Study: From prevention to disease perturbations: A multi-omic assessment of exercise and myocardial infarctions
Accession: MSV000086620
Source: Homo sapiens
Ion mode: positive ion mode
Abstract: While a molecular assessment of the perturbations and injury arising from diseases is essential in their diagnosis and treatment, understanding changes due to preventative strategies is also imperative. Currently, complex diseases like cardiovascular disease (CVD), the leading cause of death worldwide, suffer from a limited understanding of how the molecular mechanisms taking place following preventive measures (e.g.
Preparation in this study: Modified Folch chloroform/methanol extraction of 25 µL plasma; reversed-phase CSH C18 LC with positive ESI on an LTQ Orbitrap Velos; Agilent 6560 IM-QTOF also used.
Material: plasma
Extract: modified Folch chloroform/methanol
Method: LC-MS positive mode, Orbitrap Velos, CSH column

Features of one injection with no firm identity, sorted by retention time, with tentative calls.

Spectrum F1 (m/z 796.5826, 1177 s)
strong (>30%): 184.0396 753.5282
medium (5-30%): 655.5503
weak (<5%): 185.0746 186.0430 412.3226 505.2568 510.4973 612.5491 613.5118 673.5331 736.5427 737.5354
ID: Likely formula C45H82NO8P ([M+H]+, ion C45H83NO8P+). Likely class: Glycerophospholipids.
Fragment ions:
- 753.5282 = C42H76NO8P+•
- 673.5331 = C42H74O4P+
- 184.0396 = C11H6NO2+

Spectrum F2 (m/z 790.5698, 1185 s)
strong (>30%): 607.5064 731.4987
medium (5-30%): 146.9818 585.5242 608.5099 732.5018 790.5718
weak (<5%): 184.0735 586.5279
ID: Likely formula C44H82NO7P ([M+Na]+, ion C44H82NNaO7P+). Likely class: Glycerophospholipids.
Fragment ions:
- 790.5718 = C44H82NNaO7P+ (precursor)
- 731.4987 = C41H73NaO7P+ (loss of C3H9N)
- 585.5242 = C39H69O3+
- 146.9818 = C2H5NaO4P+

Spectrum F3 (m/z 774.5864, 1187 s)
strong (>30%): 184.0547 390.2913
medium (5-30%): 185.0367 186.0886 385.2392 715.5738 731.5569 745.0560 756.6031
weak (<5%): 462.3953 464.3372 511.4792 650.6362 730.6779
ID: Tentative composition C46H80NO8+. This scan alone may not settle the call. Some main peaks are unassigned, so the spectrum may be mixed.

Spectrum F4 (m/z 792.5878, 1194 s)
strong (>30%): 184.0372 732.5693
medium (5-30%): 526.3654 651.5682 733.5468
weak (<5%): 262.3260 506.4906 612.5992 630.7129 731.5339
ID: Tentative composition C46H83NO7P+.
Fragment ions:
- 732.5693 = C44H79NO5P+ (loss of C2H4O2)
- 526.3654 = C29H53NO5P+
- 184.0372 = C4H11NO5P+

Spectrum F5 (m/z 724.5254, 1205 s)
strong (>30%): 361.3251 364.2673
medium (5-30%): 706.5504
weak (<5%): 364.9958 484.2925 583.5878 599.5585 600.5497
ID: Tentative composition C41H75NO7P+.

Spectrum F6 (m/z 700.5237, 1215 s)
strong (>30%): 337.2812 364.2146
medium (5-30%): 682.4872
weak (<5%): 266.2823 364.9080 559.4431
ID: Tentative composition C39H75NO7P+. This scan alone may not settle the call.
Fragment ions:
- 364.2146 = C21H33O3P+•

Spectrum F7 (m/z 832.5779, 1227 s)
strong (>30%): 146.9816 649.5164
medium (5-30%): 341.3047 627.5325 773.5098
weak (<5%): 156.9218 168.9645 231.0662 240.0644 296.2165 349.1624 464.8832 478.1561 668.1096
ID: Composition C46H84NNaO8P+; not identified further. Likely class: Glycerophospholipids.
Fragment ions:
- 773.5098 = C43H75NaO8P+ (loss of C3H9N)
- 341.3047 = C21H41O3+
- 146.9816 = C2H5NaO4P+

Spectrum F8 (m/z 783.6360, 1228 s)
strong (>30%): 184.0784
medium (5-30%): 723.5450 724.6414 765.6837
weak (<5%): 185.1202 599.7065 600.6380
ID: Tentative composition C45H88N2O6P+. Some main peaks are unassigned, so the spectrum may be mixed.

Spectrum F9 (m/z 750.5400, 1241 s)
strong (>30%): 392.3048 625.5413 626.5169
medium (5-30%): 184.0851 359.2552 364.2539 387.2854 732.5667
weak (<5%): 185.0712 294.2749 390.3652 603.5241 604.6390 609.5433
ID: Tentative composition C43H77NO7P+.

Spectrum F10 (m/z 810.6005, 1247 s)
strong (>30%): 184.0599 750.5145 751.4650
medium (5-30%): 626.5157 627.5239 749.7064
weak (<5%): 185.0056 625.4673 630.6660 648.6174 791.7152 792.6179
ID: Tentative composition C46H85NO8P+. This scan alone may not settle the call.

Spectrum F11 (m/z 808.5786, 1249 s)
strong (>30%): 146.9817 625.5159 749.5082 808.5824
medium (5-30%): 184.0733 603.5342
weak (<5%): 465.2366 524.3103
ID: Tentative composition C44H84NNaO8P+. Likely class: Glycerophospholipids.
Fragment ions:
- 808.5824 = C44H84NNaO8P+ (precursor)
- 749.5082 = C41H75NaO8P+ (loss of C3H9N)
- 603.5342 = C39H71O4+
- 146.9817 = C2H5NaO4P+

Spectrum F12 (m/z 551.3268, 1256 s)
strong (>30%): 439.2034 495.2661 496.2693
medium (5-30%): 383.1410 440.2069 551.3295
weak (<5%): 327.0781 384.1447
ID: Likely formula C34H47O4P ([M+H]+, ion C34H48O4P+).
Ranked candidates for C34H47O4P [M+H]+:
- bis(2,4-ditert-butylphenyl) phenyl phosphate, CC(C)(C)c1ccc(OP(=O)(Oc2ccccc2)Oc2ccc(C(C)(C)C)cc2C(C)(C)C)c(C(C)(C)C)c1, p=0.28
- CC(C)(C)c1ccc(OP(=O)(Oc2ccc(C(C)(C)C)cc2)Oc2ccc(C(C)(C)C)cc2C(C)(C)C)cc1 (in silico), p=0.03
- other, p=0.69
Fragment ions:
- 551.3295 = C34H48O4P+ (precursor)
- 495.2661 = C30H40O4P+ (loss of C4H8)
- 439.2034 = C26H32O4P+
- 383.1410 = C22H24O4P+

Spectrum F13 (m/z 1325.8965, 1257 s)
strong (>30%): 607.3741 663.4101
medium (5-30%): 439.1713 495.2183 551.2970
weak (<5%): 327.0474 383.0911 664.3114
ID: Tentative composition C84H127O8P2+. This ion alone may not settle the call. Some main peaks are unassigned, so the spectrum may be mixed.

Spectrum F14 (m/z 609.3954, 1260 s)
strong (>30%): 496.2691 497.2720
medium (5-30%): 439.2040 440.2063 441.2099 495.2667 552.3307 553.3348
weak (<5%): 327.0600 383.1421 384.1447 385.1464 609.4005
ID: Tentative composition C38H56O4P+. The selected precursor is its M+2 isotope peak.

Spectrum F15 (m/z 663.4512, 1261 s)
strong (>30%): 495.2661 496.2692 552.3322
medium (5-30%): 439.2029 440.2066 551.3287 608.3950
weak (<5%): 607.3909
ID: [M+H]+ of C42H63O4P, probably Tris(2,4-di-tert-butylphenyl)phosphate, CC(C)(C)c1ccc(OP(=O)(Oc2ccc(C(C)(C)C)cc2C(C)(C)C)Oc2ccc(C(C)(C)C)cc2C(C)(C)C)c(C(C)(C)C)c1.

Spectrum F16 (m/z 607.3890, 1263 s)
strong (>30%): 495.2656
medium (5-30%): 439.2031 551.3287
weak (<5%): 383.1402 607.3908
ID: Likely formula C38H55O4P ([M+H]+, ion C38H56O4P+). Likely class: Organic phosphoric acids and derivatives.
Ranked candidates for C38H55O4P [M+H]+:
- CC(C)(C)c1ccc(OP(=O)(Oc2ccc(C(C)(C)C)cc2C(C)(C)C)Oc2ccc(C(C)(C)C)cc2C(C)(C)C)cc1 (in silico), p=0.16
- (2-tert-butylphenyl) bis(2,4-ditert-butylphenyl) phosphate, CC(C)(C)c1ccc(OP(=O)(Oc2ccccc2C(C)(C)C)Oc2ccc(C(C)(C)C)cc2C(C)(C)C)c(C(C)(C)C)c1, p=0.04
- other, p=0.80
Fragment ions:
- 607.3908 = C38H56O4P+ (precursor)
- 551.3287 = C34H48O4P+ (loss of C4H8)
- 495.2656 = C30H40O4P+
- 439.2031 = C26H32O4P+

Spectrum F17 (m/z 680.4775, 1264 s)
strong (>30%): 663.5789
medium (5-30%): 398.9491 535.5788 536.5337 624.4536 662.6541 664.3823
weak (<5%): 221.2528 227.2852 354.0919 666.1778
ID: Tentative composition C42H67NO4P+. This ion alone may not settle the call. Some main peaks are unassigned, so the spectrum may be mixed.

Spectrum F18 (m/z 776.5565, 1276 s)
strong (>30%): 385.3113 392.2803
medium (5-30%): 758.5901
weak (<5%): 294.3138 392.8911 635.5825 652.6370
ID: Composition C45H79NO7P+; not identified further. Likely class: Glycerophospholipids. This scan alone may not settle the call.
Fragment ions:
- 392.2803 = C23H38NO4+
- 385.3113 = C26H41O2+

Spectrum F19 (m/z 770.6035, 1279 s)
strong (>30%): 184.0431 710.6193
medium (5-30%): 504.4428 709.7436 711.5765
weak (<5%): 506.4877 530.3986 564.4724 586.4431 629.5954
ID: Probably PC O-36:3, C44H84NO7P, as [M+H]+.

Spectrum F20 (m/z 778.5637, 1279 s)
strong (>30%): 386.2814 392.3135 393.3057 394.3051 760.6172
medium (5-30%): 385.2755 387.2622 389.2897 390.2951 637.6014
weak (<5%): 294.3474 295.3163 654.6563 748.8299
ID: Tentative composition C45H79NO7P+. The selected precursor is its M+2 isotope peak.

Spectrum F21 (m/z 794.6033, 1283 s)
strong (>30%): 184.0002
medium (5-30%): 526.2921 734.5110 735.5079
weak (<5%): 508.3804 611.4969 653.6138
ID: Tentative composition C46H85NO7P+. This scan alone may not settle the call.
Fragment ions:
- 526.2921 = C27H45NO7P+
- 184.0002 = C3H7NO6P+

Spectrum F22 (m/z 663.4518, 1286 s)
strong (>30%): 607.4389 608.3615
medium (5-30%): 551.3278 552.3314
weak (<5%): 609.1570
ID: Composition C42H64O4P+; not identified further. This scan alone may not settle the call. Some main peaks are unassigned, so the spectrum may be mixed.

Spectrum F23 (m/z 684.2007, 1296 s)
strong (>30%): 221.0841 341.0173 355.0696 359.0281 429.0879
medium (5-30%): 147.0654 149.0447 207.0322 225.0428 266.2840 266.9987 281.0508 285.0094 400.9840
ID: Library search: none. No formula scored well. Low-mass fragments fit 149.0447 C5H9O5+, 147.0654 C6H11O4+.

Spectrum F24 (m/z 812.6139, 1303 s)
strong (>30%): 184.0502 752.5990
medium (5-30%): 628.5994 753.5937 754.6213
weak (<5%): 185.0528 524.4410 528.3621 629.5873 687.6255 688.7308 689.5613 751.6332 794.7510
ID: Tentative composition C46H87NO8P+.

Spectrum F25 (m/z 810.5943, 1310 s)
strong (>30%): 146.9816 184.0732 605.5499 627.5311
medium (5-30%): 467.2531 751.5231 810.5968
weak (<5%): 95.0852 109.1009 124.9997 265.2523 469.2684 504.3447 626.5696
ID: Composition C44H86NNaO8P+; not identified further. This scan alone may not settle the call.
Fragment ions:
- 810.5968 = C44H86NNaO8P+ (precursor)
- 751.5231 = C41H77NaO8P+ (loss of C3H9N)
- 627.5311 = C39H72NaO4+
- 605.5499 = C39H73O4+
- 467.2531 = C23H41NaO6P+
- 146.9816 = C2H5NaO4P+

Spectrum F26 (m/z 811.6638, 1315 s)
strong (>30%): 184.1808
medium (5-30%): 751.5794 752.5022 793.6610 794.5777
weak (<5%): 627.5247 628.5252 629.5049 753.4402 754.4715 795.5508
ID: Tentative composition C47H92N2O6P+. This scan alone may not settle the call.

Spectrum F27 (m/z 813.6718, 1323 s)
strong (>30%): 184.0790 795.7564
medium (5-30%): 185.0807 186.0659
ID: Tentative composition C47H92N2O6P+. The selected precursor is its M+2 isotope peak.

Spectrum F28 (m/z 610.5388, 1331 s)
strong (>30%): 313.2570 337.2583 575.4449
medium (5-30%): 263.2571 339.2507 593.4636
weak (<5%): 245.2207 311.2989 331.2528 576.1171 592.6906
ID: Composition C37H72NO5+; not identified further. This scan alone may not settle the call. Some main peaks are unassigned, so the spectrum may be mixed.

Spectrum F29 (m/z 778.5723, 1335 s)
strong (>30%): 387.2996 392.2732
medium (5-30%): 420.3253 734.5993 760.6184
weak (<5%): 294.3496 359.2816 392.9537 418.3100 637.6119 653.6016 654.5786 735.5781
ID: Tentative composition C45H81NO7P+. This scan alone may not settle the call.
